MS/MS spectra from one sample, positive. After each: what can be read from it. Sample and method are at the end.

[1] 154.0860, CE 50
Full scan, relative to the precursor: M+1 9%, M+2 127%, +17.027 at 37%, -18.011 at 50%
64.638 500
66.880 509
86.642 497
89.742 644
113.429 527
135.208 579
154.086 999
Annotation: Composition C8H12NO2+; not identified further. A better scan would help confirm this. Some main peaks are unassigned, so the spectrum may be mixed. Observed at 769 s.

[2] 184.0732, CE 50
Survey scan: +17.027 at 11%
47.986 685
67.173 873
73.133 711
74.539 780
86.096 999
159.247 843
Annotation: Composition C5H15NO4P+; not identified further. A better scan would help confirm this. Some main peaks are unassigned, so the spectrum may be mixed. Observed at 770 s.

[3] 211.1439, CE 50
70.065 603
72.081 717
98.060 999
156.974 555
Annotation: Ion C11H19N2O2+, likely [M+H]+ of C11H18N2O2; structure open. The spectrum may be mixed. Observed at 770 s.
Candidates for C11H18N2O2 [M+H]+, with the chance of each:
  Cyclo(proline-leucine), CC(C)CC1NC(=O)C2CCCN2C1=O (0.10)
  not listed (0.90)
Fragment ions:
  70.065 C4H8N+
  72.081 C4H10N+
  98.060 C5H8NO+

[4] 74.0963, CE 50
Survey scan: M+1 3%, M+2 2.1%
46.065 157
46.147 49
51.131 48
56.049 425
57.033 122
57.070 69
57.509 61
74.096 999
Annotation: Ion C4H12N+, likely [M+H]+ of C4H11N; structure open. Observed at 772 s.

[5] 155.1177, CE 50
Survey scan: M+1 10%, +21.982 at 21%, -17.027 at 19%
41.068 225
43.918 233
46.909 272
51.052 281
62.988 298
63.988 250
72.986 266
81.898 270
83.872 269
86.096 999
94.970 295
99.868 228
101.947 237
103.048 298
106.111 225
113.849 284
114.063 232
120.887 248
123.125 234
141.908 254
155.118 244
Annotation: Composition C8H15N2O+; not identified further. A better scan would help confirm this. Some main peaks are unassigned, so the spectrum may be mixed. Observed at 772 s.

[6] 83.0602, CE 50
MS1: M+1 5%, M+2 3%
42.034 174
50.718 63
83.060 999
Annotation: Composition C4H7N2+; not identified further. A better scan would help confirm this. Observed at 772 s.
Fragment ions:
  42.034 C2H4N+ (C2H3N lost)
  83.060 C4H7N2+ precursor

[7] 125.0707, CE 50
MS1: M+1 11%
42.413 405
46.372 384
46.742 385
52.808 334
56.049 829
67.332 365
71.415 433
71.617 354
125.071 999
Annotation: Composition C6H9N2O+; not identified further. A better scan would help confirm this. Some main peaks are unassigned, so the spectrum may be mixed. Observed at 774 s.

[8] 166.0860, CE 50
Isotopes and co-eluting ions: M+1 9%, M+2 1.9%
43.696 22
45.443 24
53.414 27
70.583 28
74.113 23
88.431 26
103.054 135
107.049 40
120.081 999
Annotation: C9H11NO2, seen as [M+H]+; assigned to Phenylalanine, NC(Cc1ccccc1)C(=O)O. Likely class: Carboxylic acids and derivatives. Observed at 775 s.
Candidates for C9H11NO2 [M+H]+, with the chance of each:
  Phenylalanine, NC(Cc1ccccc1)C(=O)O (0.95)
  not listed (0.05)
Fragment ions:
  103.054 C8H7+ (CH5NO2 lost)
  120.081 C8H10N+ phenylalanine immonium

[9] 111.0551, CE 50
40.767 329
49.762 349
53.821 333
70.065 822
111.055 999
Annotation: Composition C5H7N2O+; not identified further. Possibly formed in the source. The spectrum may be mixed. Observed at 776 s.

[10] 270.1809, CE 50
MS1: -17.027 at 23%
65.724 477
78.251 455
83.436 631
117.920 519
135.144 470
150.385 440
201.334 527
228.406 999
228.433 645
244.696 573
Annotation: Tentative composition C13H24N3O3+. A better scan would help confirm this. Some main peaks are unassigned, so the spectrum may be mixed. Observed at 776 s.

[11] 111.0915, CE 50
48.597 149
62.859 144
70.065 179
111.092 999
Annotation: Composition C6H11N2+; not identified further. A better scan would help confirm this. The spectrum may be mixed. Observed at 776 s.

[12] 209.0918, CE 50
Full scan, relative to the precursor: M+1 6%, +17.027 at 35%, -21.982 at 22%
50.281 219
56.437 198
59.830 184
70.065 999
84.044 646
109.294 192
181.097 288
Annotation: Composition C10H13N2O3+; not identified further. Observed at 777 s.
Candidates, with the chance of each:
  1,7-diazatricyclo[7.3.0.03,7]dodecane-2,6,8-trione, O=C1C2CCC(=O)N2C(=O)C2CCCN12 as [M+H]+ (0.21)
  Cyclo(Pro-Glu), O=C(O)CCC1NC(=O)C2CCCN2C1=O as [M+H-H2O]+ (0.10)
  PyroGlu-Pro, O=C1CCC(C(=O)N2CCCC2C(=O)O)N1 as [M+H-H2O]+ (0.06)
  not listed (0.63)
Fragment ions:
  70.065 C4H8N+
  84.044 C4H6NO+
  181.097 C9H13N2O2+ (CO lost)

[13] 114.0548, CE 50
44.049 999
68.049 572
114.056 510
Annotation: Ion C5H8NO2+, likely [M+H]+ of C5H7NO2; structure open. The spectrum may be mixed. Observed at 778 s.
Candidates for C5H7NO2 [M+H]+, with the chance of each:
  1-Pyrroline-5-carboxylic acid, O=C(O)C1CCC=N1 (0.11)
  Propargylglycine, C#CCC(N)C(=O)O (0.05)
  Acetic acid, 2-(prop-2-ynylamino)-, C#CCNCC(=O)O (0.05)
  not listed (0.79)
Fragment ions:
  44.049 C2H6N+ (C3H2O2 lost)
  68.049 C4H6N+ (CH2O2 lost)
  114.056 C5H8NO2+ precursor

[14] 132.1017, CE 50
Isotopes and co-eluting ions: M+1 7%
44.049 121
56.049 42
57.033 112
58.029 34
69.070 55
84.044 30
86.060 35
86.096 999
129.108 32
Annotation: Likely Leucine, CC(C)CC(N)C(=O)O or a close isomer (C6H13NO2, [M+H]+). Likely class: Carboxylic acids and derivatives. Observed at 779 s.
Candidates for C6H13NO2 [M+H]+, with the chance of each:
  Leucine, CC(C)CC(N)C(=O)O (0.84)
  not listed (0.16)
Fragment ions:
  44.049 C2H6N+ (C4H8O2 lost)
  56.049 C3H6N+ (C3H8O2 lost)
  57.033 C3H5O+ (C3H9NO lost)
  69.070 C5H9+ (CH5NO2 lost)
  86.096 C5H12N+ (CH2O2 lost)

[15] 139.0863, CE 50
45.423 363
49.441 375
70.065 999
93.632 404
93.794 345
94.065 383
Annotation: Composition C7H11N2O+; not identified further. A better scan would help confirm this. The spectrum may be mixed. Observed at 780 s.

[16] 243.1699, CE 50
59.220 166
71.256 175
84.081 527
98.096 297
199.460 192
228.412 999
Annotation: Ion C12H23N2O3+, likely [M+H]+ of C12H22N2O3; structure open. Some main peaks are unassigned, so the spectrum may be mixed. The spectrum may be mixed. Observed at 780 s.

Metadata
Mass spectrometer: Thermo Orbitrap Exploris 240
Run type: blank
Sample metadata: material: Bacterial cells
Project: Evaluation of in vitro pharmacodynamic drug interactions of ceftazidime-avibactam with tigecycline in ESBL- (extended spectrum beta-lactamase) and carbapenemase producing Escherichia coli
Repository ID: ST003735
